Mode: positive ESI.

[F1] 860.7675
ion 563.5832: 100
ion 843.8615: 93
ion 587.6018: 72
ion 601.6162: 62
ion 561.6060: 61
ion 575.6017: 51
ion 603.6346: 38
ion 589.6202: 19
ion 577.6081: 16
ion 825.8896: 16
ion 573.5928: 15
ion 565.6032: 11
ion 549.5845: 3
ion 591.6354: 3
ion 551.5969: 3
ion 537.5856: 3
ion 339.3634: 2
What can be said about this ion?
Tentative composition C54H102NO6+. This scan alone may not settle the call. RT 1658 s.

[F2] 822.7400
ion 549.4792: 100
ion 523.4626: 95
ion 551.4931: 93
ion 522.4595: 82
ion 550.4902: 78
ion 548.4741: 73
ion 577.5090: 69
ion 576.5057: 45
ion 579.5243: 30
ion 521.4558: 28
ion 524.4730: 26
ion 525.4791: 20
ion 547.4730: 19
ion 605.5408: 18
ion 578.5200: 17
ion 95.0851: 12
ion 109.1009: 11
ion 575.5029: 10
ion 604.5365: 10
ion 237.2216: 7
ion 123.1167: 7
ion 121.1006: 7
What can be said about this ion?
Tentative composition C51H98NO6+. The selected precursor is its M+2 isotope peak. RT 1633 s.

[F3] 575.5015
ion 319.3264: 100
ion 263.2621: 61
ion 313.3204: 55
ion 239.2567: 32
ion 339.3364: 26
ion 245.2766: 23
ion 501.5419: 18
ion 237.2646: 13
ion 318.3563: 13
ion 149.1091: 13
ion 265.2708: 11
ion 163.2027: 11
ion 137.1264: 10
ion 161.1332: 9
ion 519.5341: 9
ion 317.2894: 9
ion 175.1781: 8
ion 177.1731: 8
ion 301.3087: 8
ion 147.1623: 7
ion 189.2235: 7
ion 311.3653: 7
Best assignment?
The ion is C37H67O4+. This scan alone may not settle the call. RT 1646 s.

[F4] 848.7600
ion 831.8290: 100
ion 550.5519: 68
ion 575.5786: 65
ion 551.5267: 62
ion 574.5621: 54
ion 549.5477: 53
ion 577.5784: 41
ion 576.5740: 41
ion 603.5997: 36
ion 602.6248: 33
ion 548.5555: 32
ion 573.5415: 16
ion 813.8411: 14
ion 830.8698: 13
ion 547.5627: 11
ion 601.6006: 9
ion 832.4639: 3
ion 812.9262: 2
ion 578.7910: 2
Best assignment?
Tentative composition C53H100NO6+. The selected precursor is its M+2 isotope peak. RT 1636 s.

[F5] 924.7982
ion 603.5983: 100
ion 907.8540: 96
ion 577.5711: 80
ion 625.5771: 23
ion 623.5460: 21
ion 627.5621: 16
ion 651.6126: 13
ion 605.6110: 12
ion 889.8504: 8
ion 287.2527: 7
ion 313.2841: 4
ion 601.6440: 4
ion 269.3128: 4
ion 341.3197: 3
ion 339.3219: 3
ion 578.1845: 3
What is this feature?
Tentative composition C59H106NO6+. This scan alone may not settle the call. RT 1666 s.

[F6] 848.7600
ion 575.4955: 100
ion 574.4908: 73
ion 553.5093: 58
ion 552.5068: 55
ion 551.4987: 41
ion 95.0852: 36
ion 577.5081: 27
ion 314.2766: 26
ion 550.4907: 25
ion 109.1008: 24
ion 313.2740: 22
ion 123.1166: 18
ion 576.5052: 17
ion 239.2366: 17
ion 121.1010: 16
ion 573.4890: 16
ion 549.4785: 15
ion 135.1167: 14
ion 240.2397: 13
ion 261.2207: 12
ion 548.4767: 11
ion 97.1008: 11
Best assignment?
The ion is C53H100NO6+. The selected precursor is its M+2 isotope peak. RT 1648 s.

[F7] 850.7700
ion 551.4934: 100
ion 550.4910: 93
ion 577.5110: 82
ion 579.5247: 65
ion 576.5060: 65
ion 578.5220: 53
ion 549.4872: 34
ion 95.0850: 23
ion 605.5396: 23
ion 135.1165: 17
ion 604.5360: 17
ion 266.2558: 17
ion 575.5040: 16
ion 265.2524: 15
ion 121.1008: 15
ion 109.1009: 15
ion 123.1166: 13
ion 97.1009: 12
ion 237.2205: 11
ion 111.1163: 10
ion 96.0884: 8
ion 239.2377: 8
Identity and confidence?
Small ions: 135.1165 C10H15+, 123.1166 C9H15+, 121.1008 C9H13+, 111.1163 C8H15+, 109.1009 C8H13+, 97.1009 C7H13+, 95.0850 C7H11+. Formula: undetermined. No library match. RT 1662 s.

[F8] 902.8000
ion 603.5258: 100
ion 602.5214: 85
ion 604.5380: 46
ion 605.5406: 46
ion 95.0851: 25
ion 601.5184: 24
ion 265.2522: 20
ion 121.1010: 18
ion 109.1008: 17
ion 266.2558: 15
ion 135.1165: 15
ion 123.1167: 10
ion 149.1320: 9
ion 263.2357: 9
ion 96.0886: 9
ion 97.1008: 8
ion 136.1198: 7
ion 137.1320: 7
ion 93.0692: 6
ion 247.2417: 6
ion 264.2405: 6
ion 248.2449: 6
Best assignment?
Small ions: 149.1320 C11H17+, 137.1320 C10H17+, 135.1165 C10H15+, 123.1167 C9H15+, 121.1010 C9H13+, 109.1008 C8H13+, 97.1008 C7H13+, 95.0851 C7H11+, 93.0692 C7H9+. Formula: undetermined. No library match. RT 1666 s.

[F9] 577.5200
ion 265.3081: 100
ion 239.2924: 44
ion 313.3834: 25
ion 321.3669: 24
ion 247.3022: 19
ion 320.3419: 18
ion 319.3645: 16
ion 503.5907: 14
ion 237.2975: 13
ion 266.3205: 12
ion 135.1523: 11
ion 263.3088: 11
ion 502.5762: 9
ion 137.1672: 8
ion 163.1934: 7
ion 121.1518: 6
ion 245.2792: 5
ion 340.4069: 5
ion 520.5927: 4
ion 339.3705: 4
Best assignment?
The ion is C37H69O4+. This scan alone may not settle the call. RT 1664 s.

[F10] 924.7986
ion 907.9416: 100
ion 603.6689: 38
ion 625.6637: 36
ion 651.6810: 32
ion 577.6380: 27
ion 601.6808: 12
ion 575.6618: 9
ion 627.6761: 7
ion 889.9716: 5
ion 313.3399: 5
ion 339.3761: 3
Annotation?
Tentative composition C59H106NO6+. RT 1656 s.

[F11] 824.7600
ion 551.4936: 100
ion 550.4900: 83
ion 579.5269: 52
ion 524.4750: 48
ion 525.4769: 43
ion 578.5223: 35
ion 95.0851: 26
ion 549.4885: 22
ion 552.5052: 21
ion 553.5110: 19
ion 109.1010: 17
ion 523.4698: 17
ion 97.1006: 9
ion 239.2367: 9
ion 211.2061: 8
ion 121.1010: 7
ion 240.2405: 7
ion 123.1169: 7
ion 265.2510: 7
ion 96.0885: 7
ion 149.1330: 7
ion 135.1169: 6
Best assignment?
Tentative composition C51H100NO6+. The selected precursor is its M+2 isotope peak. RT 1664 s.

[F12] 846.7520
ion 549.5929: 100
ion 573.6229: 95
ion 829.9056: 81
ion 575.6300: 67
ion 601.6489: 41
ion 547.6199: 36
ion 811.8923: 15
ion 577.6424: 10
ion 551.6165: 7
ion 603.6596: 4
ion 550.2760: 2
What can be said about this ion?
The ion is C53H100NO6+. This scan alone may not settle the call. RT 1642 s.

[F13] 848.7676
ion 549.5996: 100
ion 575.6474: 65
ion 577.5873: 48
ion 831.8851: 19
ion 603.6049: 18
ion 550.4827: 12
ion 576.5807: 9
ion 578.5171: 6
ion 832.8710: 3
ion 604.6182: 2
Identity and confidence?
The ion is C53H102NO6+. This scan alone may not settle the call. RT 1660 s.

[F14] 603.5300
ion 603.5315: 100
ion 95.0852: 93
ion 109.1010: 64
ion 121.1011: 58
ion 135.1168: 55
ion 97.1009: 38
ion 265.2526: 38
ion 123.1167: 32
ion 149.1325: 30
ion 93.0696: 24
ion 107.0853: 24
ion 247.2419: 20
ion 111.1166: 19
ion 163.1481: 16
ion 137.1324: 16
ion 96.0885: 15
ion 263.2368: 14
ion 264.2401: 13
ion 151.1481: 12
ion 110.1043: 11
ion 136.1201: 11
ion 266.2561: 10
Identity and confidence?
Candidate ion formulas, none certain: C34H71N2O6+ (score 0.54, explains 87%). Assuming C34H71N2O6+: assigned ions: 265.2526 C18H33O+, 263.2368 C18H31O+, 247.2419 C18H31+, 163.1481 C12H19+, 151.1481 C11H19+, 149.1325 C11H17+, 137.1324 C10H17+, 135.1168 C10H15+, 123.1167 C9H15+, 121.1011 C9H13+, 111.1166 C8H15+, 109.1010 C8H13+, 107.0853 C8H11+, 97.1009 C7H13+, 95.0852 C7H11+, 93.0696 C7H9+. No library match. RT 1668 s.

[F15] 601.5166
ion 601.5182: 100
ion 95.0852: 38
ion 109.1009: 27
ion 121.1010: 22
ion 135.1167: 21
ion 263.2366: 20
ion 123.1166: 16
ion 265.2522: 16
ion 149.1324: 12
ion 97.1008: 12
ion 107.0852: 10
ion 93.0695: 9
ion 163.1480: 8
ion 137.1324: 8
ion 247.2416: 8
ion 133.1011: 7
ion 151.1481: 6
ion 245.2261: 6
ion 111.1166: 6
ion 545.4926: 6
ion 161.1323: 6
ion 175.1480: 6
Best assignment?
Ion C39H69O4+, likely [M+H-H2O]+ of C39H70O5; structure open. RT 1665 s.
Peak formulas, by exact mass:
601.5182 = precursor
545.4926 = C36H65O3+ (C3H4O lost)
265.2522 = C18H33O+
263.2366 = C18H31O+
247.2416 = C18H31+
245.2261 = C18H29+
175.1480 = C13H19+
163.1480 = C12H19+
161.1323 = C12H17+
151.1481 = C11H19+
149.1324 = C11H17+
137.1324 = C10H17+
135.1167 = C10H15+
133.1011 = C10H13+
123.1166 = C9H15+
121.1010 = C9H13+
111.1166 = C8H15+
109.1009 = C8H13+
107.0852 = C8H11+
97.1008 = C7H13+
95.0852 = C7H11+
93.0695 = C7H9+

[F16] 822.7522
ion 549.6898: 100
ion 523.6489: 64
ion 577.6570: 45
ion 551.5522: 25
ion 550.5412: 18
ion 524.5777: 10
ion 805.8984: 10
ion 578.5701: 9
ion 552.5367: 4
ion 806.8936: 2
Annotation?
Tentative composition C51H100NO6+. RT 1661 s.

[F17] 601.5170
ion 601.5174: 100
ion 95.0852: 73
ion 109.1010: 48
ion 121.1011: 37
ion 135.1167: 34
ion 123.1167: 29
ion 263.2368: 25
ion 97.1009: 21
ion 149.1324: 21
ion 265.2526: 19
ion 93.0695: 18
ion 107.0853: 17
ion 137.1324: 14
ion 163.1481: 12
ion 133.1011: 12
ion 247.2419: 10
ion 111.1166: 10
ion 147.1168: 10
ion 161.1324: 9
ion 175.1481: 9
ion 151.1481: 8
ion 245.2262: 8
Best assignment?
Tentative composition C39H69O4+. RT 1640 s.
Peak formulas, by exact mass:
601.5174 = precursor
265.2526 = C18H33O+
263.2368 = C18H31O+
247.2419 = C18H31+
245.2262 = C18H29+
175.1481 = C13H19+
163.1481 = C12H19+
161.1324 = C12H17+
151.1481 = C11H19+
149.1324 = C11H17+
147.1168 = C11H15+
137.1324 = C10H17+
135.1167 = C10H15+
133.1011 = C10H13+
123.1167 = C9H15+
121.1011 = C9H13+
111.1166 = C8H15+
109.1010 = C8H13+
107.0853 = C8H11+
97.1009 = C7H13+
95.0852 = C7H11+
93.0695 = C7H9+

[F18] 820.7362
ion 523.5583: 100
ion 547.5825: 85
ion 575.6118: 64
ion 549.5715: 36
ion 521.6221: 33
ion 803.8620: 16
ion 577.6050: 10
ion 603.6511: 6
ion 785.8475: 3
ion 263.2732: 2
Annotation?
Tentative composition C51H98NO6+. This scan alone may not settle the call. RT 1637 s.

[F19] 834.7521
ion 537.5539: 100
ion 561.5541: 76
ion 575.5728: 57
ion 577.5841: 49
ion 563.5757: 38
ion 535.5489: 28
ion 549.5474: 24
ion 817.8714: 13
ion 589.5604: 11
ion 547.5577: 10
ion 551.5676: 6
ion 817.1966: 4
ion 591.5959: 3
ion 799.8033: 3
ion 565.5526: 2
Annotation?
The ion is C52H100NO6+. This scan alone may not settle the call. RT 1656 s.

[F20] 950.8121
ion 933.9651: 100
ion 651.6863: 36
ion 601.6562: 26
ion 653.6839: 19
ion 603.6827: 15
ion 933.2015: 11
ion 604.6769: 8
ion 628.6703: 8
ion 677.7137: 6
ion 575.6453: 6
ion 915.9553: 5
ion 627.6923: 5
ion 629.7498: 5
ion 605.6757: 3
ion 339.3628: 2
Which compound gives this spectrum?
Tentative composition C61H108NO6+. This scan alone may not settle the call. Some main peaks are unassigned, so the spectrum may be mixed. RT 1654 s.

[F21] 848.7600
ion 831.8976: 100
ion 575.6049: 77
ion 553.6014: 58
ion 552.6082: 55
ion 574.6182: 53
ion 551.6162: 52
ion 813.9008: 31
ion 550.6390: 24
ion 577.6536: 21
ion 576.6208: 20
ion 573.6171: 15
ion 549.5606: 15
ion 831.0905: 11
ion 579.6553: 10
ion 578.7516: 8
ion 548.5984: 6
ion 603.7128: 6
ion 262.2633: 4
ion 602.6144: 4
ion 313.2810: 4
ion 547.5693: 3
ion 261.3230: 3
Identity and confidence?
Tentative composition C53H100NO6+. The selected precursor is its M+2 isotope peak. RT 1648 s.

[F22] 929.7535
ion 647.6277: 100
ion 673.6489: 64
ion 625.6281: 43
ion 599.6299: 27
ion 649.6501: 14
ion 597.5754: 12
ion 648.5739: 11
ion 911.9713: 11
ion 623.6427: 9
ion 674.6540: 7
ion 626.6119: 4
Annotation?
Ion C59H102NaO6+, likely [M+Na]+ of C59H102O6; structure open. Likely class: Glycerolipids. This scan alone may not settle the call. RT 1657 s.
Peak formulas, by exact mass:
649.6501 = C43H85O3+
647.6277 = C41H84NaO3+
625.6281 = C44H81O+

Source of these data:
MS platform: LTQ Velos ETD
Run type: pooled QC
Method: LC-MS/MS lipidomics, positive mode
Project: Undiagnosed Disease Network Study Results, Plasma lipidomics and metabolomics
